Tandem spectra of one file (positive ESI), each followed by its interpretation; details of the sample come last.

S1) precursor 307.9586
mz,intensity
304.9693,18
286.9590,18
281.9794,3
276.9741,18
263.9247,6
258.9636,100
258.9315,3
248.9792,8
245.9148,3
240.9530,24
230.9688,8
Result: Reads as inorganic or metal-containing ion. Retention time: 0.6 min.

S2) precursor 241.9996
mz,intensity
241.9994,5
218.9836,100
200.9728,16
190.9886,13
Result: Reads as inorganic or metal-containing ion. Retention time: 0.6 min.

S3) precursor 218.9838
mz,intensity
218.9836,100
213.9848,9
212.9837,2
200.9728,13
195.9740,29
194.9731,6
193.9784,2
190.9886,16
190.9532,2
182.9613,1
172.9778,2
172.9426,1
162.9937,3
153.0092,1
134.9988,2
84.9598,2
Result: Reads as inorganic or metal-containing ion. Retention time: 0.6 min.

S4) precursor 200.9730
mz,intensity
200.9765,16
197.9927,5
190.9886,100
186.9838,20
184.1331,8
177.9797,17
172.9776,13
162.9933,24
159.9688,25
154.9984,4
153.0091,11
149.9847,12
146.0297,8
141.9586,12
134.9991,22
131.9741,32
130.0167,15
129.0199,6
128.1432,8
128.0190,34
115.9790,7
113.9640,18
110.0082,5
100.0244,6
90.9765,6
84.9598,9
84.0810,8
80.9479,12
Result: Probably not a sample metabolite as such: calcium adduct ion, CaC8H3NO3+. A better scan would help confirm this. Retention time: 0.6 min.

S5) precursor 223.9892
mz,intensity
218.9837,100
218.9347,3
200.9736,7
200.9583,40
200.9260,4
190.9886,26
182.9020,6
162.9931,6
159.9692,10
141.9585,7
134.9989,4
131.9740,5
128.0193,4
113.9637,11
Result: Reads as inorganic or metal-containing ion. Retention time: 0.6 min.

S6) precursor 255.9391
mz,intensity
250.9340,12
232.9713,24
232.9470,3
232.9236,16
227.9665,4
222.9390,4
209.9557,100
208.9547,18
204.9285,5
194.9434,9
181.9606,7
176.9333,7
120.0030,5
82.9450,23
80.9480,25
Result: Reads as inorganic or metal-containing ion. Retention time: 0.6 min.

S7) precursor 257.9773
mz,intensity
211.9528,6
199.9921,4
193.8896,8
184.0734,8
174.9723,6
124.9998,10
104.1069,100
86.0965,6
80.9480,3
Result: Reads as inorganic or metal-containing ion. A better scan would help confirm this. Retention time: 0.6 min.

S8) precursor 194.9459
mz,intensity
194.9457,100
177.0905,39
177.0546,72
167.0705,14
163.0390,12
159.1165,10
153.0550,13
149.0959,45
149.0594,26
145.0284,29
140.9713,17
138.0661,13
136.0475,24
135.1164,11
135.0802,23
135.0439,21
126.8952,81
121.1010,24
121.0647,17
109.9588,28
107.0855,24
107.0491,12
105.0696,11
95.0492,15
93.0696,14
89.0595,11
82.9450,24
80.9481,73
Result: Formula: undetermined. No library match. Retention time: 0.6 min.

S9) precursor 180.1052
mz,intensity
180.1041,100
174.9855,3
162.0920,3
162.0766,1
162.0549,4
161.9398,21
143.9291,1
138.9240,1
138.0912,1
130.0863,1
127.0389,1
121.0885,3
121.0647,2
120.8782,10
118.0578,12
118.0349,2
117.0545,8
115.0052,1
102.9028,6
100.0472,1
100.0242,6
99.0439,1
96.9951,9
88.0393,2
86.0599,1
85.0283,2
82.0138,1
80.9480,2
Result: Formula: undetermined. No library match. Retention time: 0.6 min.

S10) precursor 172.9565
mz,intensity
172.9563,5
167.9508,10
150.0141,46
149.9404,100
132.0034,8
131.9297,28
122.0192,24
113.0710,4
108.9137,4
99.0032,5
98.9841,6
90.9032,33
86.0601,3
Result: Probably not a sample metabolite as such: iron adduct ion, FeC4H6N2Cl+. Retention time: 0.6 min.

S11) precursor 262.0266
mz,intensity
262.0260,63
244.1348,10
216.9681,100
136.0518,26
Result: Precursor loses C2H7N to 216.9681. Tentative formulas, best first: C13H9ClNO3+ (score 0.44, explains 71%). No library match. Retention time: 0.7 min.

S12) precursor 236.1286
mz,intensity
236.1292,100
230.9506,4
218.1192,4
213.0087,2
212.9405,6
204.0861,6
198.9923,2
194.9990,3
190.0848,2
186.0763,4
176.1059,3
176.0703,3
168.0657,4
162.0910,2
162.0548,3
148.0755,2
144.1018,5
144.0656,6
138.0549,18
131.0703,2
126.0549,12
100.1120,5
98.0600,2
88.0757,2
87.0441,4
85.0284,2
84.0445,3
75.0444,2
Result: Best ion formula, uncertain: C13H18NO3+. Retention time: 0.7 min.
Assigned peaks: 236.1292 = C13H18NO3+ precursor | 176.0703 = C10H10NO2+ (C3H8O lost) | 168.0657 = C8H10NO3+ (C5H8 lost) | 162.0910 = C10H12NO+ (C3H6O2 lost) | 162.0548 = C9H8NO2+ (C4H10O lost) | 148.0755 = C9H10NO+ (C4H8O2 lost) | 144.1018 = C7H14NO2+ (C6H4O lost) | 144.0656 = C6H10NO3+ (C7H8 lost) | 138.0549 = C7H8NO2+ (C6H10O lost) | 131.0703 = C6H11O3+ | 126.0549 = C6H8NO2+ | 100.1120 = C6H14N+ | 98.0600 = C5H8NO+ | 88.0757 = C4H10NO+ | 87.0441 = C4H7O2+ | 85.0284 = C4H5O2+ | 84.0445 = C4H6NO+ | 75.0444 = C3H7O2+

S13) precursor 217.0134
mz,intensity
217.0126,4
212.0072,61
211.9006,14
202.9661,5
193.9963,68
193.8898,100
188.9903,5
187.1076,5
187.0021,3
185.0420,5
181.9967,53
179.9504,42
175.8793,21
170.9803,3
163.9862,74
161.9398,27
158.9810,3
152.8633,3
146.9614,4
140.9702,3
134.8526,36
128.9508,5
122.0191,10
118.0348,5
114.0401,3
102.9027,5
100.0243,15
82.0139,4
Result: Reads as inorganic or metal-containing ion. Retention time: 0.7 min.

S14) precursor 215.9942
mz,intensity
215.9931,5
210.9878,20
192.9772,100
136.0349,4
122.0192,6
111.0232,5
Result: Reads as inorganic or metal-containing ion. Retention time: 0.8 min.

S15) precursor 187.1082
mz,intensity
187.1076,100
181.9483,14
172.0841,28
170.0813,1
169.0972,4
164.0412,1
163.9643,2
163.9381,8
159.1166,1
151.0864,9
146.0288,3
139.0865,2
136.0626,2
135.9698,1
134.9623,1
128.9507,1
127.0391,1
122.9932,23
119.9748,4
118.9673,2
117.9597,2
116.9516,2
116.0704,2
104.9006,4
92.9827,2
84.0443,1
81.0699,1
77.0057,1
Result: Best ion formula, uncertain: C8H15N2O3+. A better scan would help confirm this. Retention time: 0.8 min.

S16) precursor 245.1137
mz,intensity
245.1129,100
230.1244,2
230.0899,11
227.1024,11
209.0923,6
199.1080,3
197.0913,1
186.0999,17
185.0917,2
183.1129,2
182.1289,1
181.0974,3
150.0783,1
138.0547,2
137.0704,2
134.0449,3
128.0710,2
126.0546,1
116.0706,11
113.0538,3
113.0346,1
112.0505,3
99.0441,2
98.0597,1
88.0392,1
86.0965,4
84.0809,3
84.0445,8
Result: [M+H]+ of C10H16N2O5; best candidate, uncertain: Palythine, COC1=C(NCC(=O)O)CC(O)(CO)CC1=N. Likely class: Carboxylic acids and derivatives. Retention time: 0.9 min.
Assigned peaks: 245.1129 = C10H17N2O5+ precursor | 230.0899 = C9H14N2O5+• | 227.1024 = C10H15N2O4+ (H2O lost) | 209.0923 = C10H13N2O3+ (2 H2O lost) | 199.1080 = C9H15N2O3+ (CH2O2 lost) | 197.0913 = C9H13N2O3+ (CH4O2 lost) | 185.0917 = C8H13N2O3+ (C2H4O2 lost) | 183.1129 = C9H15N2O2+ (CH2O3 lost) | 181.0974 = C9H13N2O2+ (CH2O2 + H2O lost) | 138.0547 = C7H8NO2+ | 137.0704 = C7H9N2O+ | 134.0449 = C4H8NO4+ | 128.0710 = C6H10NO2+ | 126.0546 = C6H8NO2+ | 116.0706 = C5H10NO2+ | 113.0346 = C4H5N2O2+ | 99.0441 = C5H7O2+ | 98.0597 = C5H8NO+ | 88.0392 = C3H6NO2+ | 86.0965 = C5H12N+ | 84.0809 = C5H10N+ | 84.0445 = C4H6NO+
Structure candidates for C10H16N2O5 [M+H]+, most likely first: Palythine, COC1=C(NCC(=O)O)CC(O)(CO)CC1=N, p=53% | something else, p=47%

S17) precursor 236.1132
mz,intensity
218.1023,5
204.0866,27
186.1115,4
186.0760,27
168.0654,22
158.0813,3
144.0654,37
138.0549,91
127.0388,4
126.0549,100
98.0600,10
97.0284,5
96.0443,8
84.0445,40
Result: [M+H]+ of C9H17NO6; probably Methyl 2-acetamido-2-deoxy-glucopyranoside, COC1OC(CO)C(O)C(O)C1NC(C)=O or a near isomer. Likely class: Organooxygen compounds. Retention time: 0.9 min.
Assigned peaks: 218.1023 = C9H16NO5+ (H2O lost) | 204.0866 = C8H14NO5+ (CH4O lost) | 186.0760 = C8H12NO4+ (CH6O2 lost) | 168.0654 = C8H10NO3+ (CH8O3 lost) | 144.0654 = C6H10NO3+ (C3H8O3 lost) | 138.0549 = C7H8NO2+ (C2H10O4 lost) | 127.0388 = C6H7O3+ | 126.0549 = C6H8NO2+ | 98.0600 = C5H8NO+ | 97.0284 = C5H5O2+ | 96.0443 = C5H6NO+ | 84.0445 = C4H6NO+
Structure candidates for C9H17NO6 [M+H]+, most likely first: Methyl 2-acetamido-2-deoxy-glucopyranoside, COC1OC(CO)C(O)C(O)C1NC(C)=O, p=29% | COC1OC(CO)C(O)C(NC(C)=O)C1O, p=4% | COC1OC(C(O)CO)C(O)C1NC(C)=O, p=3% | something else, p=64%

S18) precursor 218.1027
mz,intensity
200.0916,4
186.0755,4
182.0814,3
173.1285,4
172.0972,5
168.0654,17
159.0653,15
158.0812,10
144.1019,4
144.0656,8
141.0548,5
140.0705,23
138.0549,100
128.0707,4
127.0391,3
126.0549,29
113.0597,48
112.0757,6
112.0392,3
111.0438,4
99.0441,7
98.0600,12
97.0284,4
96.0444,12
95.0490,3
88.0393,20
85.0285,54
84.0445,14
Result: By mass alone: 172.0972 C8H14NO3+, 159.0653 C7H11O4+, 158.0812 C7H12NO3+, 144.0656 C6H10NO3+, 140.0705 C7H10NO2+, 126.0549 C6H8NO2+, 113.0597 C6H9O2+, 112.0757 C6H10NO+, 99.0441 C5H7O2+, 98.0600 C5H8NO+, 96.0444 C5H6NO+, 88.0393 C3H6NO2+, 85.0285 C4H5O2+, 84.0445 C4H6NO+. Formula: undetermined. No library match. Retention time: 1.0 min.

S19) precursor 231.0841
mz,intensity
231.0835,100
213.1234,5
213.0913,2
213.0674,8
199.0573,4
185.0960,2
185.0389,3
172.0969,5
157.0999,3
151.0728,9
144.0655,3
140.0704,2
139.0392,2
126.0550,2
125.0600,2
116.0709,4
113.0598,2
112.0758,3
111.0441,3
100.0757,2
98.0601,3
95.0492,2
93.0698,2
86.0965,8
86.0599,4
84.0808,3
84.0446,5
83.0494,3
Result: Precursor loses CH4O to 199.0573. By mass alone: 140.0704 C7H10NO2+, 126.0550 C6H8NO2+, 112.0758 C6H10NO+, 100.0757 C5H10NO+, 98.0601 C5H8NO+, 95.0492 C6H7O+, 93.0698 C7H9+, 86.0599 C4H8NO+, 84.0808 C5H10N+, 84.0446 C4H6NO+. Possible markers: 84.0808 (lysine or pipecolate immonium), 84.0446 (glutamate or glutamine fragment). Formula: undetermined. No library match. Retention time: 1.0 min.

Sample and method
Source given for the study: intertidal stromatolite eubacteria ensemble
Acquired on: Q Exactive
Sample: site: S9; material: pool water (dissolved organic matter); extract: methanol (100%); setting: marine water; method: C18 reverse phase, positive ESI, Q Exactive
Title: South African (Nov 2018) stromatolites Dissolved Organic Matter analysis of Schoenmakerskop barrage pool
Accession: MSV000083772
